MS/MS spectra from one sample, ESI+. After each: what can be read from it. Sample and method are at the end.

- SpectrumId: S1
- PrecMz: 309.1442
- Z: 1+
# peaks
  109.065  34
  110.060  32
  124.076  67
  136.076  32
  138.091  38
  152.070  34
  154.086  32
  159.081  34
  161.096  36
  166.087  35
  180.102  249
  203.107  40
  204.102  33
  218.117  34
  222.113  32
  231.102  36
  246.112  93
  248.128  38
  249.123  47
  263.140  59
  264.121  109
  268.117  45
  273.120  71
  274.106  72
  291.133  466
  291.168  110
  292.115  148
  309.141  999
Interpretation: Mass differences fit H2O to 291.133, H2O + NH3 to 274.106, C2H4O2 to 249.123, C5H7NO3 to 180.102. Low-mass fragments fit 154.086 C8H12NO2+, 152.070 C8H10NO2+, 138.091 C8H12NO+, 136.076 C8H10NO+, 124.076 C7H10NO+, 110.060 C6H8NO+, 109.065 C7H9O+. No confident formula. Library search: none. Retention 3.2 min.

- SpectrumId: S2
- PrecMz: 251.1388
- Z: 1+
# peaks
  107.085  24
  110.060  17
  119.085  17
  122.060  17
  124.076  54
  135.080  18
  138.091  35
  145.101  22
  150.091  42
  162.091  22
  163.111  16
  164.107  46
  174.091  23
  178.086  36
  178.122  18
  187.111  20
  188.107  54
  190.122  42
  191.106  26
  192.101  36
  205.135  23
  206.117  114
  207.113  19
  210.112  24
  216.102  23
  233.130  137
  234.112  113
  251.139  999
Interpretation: Mass differences fit NH3 to 234.112, H2O + NH3 to 216.102, CH3NO to 206.117. Likely formula C13H18N2O3 ([M+H]+, ion C13H19N2O3+). (p = 0.72). Retention 3.3 min.

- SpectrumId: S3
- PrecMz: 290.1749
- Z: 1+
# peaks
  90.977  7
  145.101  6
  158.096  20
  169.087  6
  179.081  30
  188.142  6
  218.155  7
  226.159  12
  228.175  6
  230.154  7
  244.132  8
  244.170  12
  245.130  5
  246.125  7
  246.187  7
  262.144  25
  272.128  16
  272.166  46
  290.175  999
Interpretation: Mass differences fit C2H4 to 262.144, CH2O2 to 244.170, C2H6O to 244.132, CH2O2 + H2O to 226.159. Ion formula probably C17H24NO3+. Retention 3.8 min.

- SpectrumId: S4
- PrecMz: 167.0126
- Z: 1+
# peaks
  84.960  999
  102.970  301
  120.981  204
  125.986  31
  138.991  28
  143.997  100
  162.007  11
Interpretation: Likely inorganic or metal-containing ion. (p = 0.80). Retention 3.6 min.

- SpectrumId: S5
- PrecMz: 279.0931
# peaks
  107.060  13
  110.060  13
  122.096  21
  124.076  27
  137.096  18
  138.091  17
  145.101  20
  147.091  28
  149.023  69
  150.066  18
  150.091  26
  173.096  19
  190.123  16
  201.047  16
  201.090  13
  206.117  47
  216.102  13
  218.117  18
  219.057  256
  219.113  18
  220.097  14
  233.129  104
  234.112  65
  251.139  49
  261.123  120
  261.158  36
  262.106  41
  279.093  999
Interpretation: Ion formula probably C18H16OP+. Retention 3.3 min.

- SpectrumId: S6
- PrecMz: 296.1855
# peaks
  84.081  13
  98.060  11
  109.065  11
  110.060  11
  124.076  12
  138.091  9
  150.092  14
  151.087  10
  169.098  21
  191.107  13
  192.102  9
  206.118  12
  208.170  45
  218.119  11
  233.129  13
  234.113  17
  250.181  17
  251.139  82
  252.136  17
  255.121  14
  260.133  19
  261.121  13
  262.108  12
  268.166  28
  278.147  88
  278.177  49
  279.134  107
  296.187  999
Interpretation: Fragment formulas: 234.113 C13H16NO3+, 208.170 C13H22NO+, 150.092 C9H12NO+. Ion formula probably C16H26NO4+. Retention 3.0 min.

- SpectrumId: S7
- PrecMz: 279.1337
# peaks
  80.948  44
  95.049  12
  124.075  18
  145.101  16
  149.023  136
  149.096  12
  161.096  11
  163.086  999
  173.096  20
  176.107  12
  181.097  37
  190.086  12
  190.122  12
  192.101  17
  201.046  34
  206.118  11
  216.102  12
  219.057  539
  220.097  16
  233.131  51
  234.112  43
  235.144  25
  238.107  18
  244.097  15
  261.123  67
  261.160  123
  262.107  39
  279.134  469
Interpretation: Main product ions: 163.086 C9H11N2O+, 149.023 C8H5O3+. Ion formula probably C14H19N2O4+. (p = 0.84). Retention 3.5 min.

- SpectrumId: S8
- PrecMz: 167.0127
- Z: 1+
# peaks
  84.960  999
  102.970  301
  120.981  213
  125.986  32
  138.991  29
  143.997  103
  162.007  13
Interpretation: Likely inorganic or metal-containing ion. (p = 0.80). Retention 3.5 min.

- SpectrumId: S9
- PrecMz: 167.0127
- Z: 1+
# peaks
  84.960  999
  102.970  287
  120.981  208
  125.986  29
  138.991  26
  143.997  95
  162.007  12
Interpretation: Likely inorganic or metal-containing ion. (p = 0.80). Retention 3.1 min.

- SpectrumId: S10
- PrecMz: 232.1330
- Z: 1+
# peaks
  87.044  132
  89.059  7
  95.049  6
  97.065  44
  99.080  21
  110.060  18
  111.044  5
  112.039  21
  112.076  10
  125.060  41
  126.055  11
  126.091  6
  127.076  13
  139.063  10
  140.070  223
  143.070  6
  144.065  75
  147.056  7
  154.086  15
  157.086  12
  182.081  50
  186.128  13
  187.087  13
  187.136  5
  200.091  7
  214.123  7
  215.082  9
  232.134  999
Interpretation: Assigned ions: 140.070 C7H10NO2+, 87.044 C4H7O2+. Likely formula C14H17NO2 ([M+H]+, ion C14H18NO2+). (p = 0.84). Retention 3.1 min.

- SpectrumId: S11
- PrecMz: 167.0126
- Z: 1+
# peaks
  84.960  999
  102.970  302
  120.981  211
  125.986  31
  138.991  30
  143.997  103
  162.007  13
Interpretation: Likely inorganic or metal-containing ion. (p = 0.80). Retention 3.2 min.

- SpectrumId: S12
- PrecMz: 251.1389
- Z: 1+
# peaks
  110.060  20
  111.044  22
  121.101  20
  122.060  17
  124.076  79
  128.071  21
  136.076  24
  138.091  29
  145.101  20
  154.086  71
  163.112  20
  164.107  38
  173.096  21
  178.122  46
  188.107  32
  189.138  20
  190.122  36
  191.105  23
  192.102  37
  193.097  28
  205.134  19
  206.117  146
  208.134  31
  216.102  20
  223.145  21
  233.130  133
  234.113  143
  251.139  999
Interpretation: Mass differences fit NH3 to 234.113, CO to 223.145, HNCO to 208.134, CH3NO to 206.117. Likely formula C13H18N2O3 ([M+H]+, ion C13H19N2O3+). (p = 0.71). Retention 3.2 min.

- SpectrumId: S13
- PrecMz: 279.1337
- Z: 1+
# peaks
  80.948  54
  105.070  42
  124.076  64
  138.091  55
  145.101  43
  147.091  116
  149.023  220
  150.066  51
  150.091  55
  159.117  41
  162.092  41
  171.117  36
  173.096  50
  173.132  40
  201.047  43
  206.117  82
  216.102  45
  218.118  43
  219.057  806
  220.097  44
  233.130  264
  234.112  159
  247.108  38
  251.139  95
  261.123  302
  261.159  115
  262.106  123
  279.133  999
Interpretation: Mass differences fit NH3 to 262.106, H2O to 261.123, CH3NO to 234.112, C5H8O4 to 147.091. Composition C14H19N2O4+; not identified further. A better scan would help confirm this. Retention 3.3 min.

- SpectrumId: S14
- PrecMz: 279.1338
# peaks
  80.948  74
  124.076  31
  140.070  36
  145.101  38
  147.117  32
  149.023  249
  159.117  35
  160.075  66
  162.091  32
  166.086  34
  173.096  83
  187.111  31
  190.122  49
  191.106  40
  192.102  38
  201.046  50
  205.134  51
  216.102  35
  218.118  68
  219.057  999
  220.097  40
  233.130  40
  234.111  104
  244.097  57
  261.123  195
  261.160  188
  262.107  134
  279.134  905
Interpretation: Mass differences fit NH3 to 262.107, H2O to 261.123. Composition C14H19N2O4+; not identified further. A better scan would help confirm this. Retention 3.4 min.

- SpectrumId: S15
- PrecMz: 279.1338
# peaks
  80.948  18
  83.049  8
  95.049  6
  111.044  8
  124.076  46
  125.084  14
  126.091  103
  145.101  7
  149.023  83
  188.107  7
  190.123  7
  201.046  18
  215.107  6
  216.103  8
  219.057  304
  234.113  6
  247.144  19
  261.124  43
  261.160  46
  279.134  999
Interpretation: Mass differences fit H2O to 261.124. Ion formula probably C14H19N2O4+. A better scan would help confirm this. Retention 3.8 min.

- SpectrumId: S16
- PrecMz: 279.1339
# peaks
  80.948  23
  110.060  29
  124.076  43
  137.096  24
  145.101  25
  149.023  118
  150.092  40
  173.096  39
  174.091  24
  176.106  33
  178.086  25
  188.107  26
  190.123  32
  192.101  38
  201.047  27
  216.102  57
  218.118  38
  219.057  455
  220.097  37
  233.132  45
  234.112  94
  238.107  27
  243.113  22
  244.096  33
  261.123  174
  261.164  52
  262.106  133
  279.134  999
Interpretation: Mass differences fit H2O to 261.123, CH3NO to 234.112. Ion formula probably C14H19N2O4+. A better scan would help confirm this. Retention 3.0 min.

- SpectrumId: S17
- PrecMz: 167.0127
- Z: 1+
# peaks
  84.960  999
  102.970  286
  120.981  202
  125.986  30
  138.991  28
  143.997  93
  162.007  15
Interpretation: Likely inorganic or metal-containing ion. (p = 0.80). Retention 3.4 min.

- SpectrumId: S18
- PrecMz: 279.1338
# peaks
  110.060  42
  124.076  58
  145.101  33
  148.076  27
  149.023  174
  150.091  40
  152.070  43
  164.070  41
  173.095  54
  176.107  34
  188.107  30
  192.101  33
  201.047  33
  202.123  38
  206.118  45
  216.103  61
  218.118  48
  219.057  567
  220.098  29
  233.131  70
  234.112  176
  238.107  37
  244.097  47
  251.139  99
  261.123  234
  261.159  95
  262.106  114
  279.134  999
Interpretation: Mass differences fit NH3 to 262.106, H2O to 261.123, CO to 251.139, CH3NO to 234.112. Ion formula probably C14H19N2O4+. A better scan would help confirm this. Retention 3.1 min.

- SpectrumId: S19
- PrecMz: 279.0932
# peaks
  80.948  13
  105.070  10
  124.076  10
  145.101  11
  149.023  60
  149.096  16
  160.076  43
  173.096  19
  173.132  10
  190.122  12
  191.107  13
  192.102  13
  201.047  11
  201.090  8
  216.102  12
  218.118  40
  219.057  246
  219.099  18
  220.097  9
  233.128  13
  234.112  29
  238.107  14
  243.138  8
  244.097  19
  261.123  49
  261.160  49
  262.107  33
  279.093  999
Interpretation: Ion formula probably C18H16OP+. A better scan would help confirm this. Retention 3.4 min.

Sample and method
Source given for the study: environmental samples
Instrument: Q Exactive
Preparation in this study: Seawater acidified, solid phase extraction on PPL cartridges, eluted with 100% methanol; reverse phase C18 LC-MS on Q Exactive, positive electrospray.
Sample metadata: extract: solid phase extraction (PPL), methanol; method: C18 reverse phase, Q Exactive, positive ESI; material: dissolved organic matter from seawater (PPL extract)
Study: Lab ETNP 2017 and 2018
Accession: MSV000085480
